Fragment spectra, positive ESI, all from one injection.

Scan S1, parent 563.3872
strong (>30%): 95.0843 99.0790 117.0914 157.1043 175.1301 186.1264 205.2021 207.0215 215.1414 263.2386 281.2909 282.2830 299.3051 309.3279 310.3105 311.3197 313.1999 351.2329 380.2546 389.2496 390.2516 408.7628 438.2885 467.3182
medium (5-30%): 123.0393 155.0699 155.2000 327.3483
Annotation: Low-mass fragments fit 117.0914 C6H13O2+. Retention 8.9 min.

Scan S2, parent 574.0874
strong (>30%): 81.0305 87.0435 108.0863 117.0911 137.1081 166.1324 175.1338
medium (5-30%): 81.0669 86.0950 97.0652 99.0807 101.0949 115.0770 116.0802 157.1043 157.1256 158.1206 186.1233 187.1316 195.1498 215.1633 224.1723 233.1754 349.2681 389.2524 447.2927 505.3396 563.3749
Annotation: Low-mass fragments fit 137.1081 C8H13N2+, 99.0807 C6H11O+, 97.0652 C6H9O+. Retention 9.2 min.

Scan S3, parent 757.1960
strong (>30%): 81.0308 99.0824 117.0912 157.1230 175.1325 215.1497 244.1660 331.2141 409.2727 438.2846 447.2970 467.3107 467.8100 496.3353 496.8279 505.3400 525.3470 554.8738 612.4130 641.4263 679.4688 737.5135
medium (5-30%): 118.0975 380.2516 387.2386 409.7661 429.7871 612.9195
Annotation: Low-mass fragments fit 157.1230 C9H17O2+, 117.0912 C6H13O2+. Retention 9.2 min.

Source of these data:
Species: Homo sapiens
Mass spectrometer: maXis
Study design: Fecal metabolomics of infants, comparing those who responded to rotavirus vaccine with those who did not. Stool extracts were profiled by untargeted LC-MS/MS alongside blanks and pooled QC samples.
Material: stool
Treatment: antibiotic use: Never
Cesarean delivery: No
Extract: 90% ethanol
Clinical group: rotavirus vaccine responder
Project: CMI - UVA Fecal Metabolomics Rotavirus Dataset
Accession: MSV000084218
